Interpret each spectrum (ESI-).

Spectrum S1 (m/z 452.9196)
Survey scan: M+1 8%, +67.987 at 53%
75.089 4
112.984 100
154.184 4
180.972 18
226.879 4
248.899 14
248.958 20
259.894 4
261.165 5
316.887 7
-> Reads as inorganic or metal-containing ion. RT = 9.7 min Energy setting: 25.

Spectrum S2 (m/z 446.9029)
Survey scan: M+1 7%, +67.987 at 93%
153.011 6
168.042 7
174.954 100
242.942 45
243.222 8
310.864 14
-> Reads as inorganic or metal-containing ion. RT = 9.7 min Energy setting: 25.

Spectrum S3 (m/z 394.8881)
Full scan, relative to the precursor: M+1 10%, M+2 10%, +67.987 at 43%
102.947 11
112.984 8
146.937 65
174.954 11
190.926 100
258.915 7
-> Reads as inorganic or metal-containing ion. RT = 9.7 min Energy setting: 25.

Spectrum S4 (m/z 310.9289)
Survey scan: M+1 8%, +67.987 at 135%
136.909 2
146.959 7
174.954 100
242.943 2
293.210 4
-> Reads as inorganic or metal-containing ion. RT = 9.7 min Energy setting: 25.

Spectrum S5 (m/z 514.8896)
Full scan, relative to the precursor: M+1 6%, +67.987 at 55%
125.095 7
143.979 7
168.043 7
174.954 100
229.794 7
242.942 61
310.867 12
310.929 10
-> Reads as inorganic or metal-containing ion. RT = 9.8 min Energy setting: 25.

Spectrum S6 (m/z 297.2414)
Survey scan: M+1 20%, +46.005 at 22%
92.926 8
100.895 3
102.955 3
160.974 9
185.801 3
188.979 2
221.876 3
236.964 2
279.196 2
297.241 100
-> Composition C18H33O3-; not identified further. A better scan would help confirm this. RT = 9.8 min Energy setting: 25.

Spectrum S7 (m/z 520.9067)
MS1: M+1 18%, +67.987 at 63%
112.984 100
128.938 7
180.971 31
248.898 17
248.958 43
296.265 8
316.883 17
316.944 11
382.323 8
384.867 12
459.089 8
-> Reads as inorganic or metal-containing ion. RT = 9.8 min Energy setting: 25.

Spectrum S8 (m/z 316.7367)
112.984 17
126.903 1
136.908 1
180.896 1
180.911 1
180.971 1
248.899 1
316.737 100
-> Reads as inorganic or metal-containing ion. RT = 9.8 min Energy setting: 25.

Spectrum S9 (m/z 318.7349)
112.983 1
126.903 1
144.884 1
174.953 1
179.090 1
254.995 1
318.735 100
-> Reads as inorganic or metal-containing ion. RT = 9.8 min Energy setting: 25.

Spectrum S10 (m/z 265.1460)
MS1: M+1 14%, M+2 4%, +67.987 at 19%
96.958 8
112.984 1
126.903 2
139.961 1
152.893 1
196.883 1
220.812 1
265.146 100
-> Reads as inorganic or metal-containing ion. RT = 9.8 min Energy setting: 25.

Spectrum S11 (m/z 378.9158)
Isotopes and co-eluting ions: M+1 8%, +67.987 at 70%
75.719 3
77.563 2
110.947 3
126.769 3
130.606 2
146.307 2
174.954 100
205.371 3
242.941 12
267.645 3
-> Reads as inorganic or metal-containing ion. A better scan would help confirm this. RT = 9.8 min Energy setting: 25.

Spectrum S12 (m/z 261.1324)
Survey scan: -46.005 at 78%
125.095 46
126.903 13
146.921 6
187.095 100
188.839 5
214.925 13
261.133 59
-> Best ion formula, uncertain: C12H21O6-. A better scan would help confirm this. RT = 9.8 min Energy setting: 25.
Annotated peaks: 125.095: C8H13O- | 187.095: C9H15O4- (C3H6O2 lost) | 261.133: precursor

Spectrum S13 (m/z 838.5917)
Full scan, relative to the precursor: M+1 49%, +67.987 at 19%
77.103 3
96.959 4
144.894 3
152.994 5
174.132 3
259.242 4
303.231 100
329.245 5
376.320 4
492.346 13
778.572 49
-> Likely formula C46H84NO7P ([M+HCOO]-, ion C47H85NO9P-). Class: Glycerophospholipids. RT = 9.8 min Energy setting: 25.
Annotated peaks: 152.994: C3H6O5P- | 259.242: C19H31- | 303.231: C20H31O2- | 329.245: C22H33O2- | 778.572: C45H81NO7P- (C2H4O2 lost)

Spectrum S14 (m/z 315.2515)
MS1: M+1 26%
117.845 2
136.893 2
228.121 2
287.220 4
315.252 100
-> Composition C18H35O4-; not identified further. A better scan would help confirm this. RT = 9.8 min Energy setting: 25.

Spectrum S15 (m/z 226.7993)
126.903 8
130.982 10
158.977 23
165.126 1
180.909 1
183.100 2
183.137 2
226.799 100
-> Reads as inorganic or metal-containing ion. The spectrum may be mixed. RT = 9.8 min Energy setting: 25.

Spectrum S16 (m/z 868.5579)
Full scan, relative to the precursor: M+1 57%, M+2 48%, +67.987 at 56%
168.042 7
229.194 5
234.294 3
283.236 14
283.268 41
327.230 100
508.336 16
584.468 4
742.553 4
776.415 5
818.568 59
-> Probably PC 40:6, C48H84NO8P, as [M+Cl]-. RT = 9.9 min Energy setting: 25.
Annotated peaks: 229.194: C17H25- | 327.230: C22H31O2-

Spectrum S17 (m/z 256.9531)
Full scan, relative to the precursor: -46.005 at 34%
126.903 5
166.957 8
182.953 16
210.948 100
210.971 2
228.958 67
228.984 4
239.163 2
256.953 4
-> Reads as inorganic or metal-containing ion. RT = 9.9 min Energy setting: 25.

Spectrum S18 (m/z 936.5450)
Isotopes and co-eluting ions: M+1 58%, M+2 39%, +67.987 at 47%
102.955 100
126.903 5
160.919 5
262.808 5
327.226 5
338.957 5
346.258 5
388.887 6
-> Best ion formula, uncertain: C49H85ClNNaO10P-. This ion alone may not settle the call. RT = 9.9 min Energy setting: 25.
Annotated peaks: 102.955: HNaO3P- | 346.258: C18H36NO5-

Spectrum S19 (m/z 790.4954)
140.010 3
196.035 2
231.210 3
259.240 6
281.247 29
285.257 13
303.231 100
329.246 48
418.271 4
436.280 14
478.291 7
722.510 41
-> Probably PE O-36:5, C41H74NO7P, as [M-H+HCOONa]-. This ion alone may not settle the call. The spectrum may be mixed. RT = 9.9 min Energy setting: 25.
Annotated peaks: 259.240: C19H31- | 281.247: C18H33O2- | 285.257: C21H33- | 303.231: C20H31O2- | 329.246: C22H33O2-

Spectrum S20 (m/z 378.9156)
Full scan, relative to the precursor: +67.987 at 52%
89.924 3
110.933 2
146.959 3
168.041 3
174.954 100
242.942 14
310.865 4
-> Reads as inorganic or metal-containing ion. RT = 9.9 min Energy setting: 25.

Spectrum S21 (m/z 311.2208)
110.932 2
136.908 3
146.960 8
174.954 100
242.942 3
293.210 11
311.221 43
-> Best ion formula, uncertain: C18H31O4-. Much of the strong signal is not assigned to this ion. The spectrum may be mixed. RT = 9.9 min Energy setting: 25.

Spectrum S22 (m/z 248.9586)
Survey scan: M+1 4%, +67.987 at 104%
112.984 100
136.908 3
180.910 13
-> Reads as inorganic or metal-containing ion. A better scan would help confirm this. RT = 10.0 min Energy setting: 25.

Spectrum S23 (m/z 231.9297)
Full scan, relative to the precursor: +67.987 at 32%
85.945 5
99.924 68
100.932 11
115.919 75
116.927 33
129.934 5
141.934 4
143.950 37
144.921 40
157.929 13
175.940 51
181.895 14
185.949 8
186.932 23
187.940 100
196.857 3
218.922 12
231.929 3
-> Reads as inorganic or metal-containing ion. RT = 10.0 min Energy setting: 25.

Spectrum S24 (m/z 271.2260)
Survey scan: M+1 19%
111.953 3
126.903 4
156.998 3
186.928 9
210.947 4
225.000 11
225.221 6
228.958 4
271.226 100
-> Composition C16H31O3-; not identified further. A better scan would help confirm this. RT = 10.0 min Energy setting: 25.

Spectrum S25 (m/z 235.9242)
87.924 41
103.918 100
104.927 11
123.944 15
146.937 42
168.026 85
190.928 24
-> Reads as inorganic or metal-containing ion. RT = 10.0 min Energy setting: 25.

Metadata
Source: Mus musculus
Instrument: Thermo Q Exactive Plus Orbitrap
Study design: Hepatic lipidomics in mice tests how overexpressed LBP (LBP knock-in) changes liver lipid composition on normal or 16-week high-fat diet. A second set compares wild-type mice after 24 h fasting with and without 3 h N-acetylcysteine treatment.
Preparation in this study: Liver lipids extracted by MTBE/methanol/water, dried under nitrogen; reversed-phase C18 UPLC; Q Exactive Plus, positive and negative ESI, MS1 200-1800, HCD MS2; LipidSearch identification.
Treatment: high-fat diet
Time: 16 weeks
Method: negative mode, reversed phase C18
Genotype: LBP overexpression knock-in (LBP KI/KI)
Material: liver
Study: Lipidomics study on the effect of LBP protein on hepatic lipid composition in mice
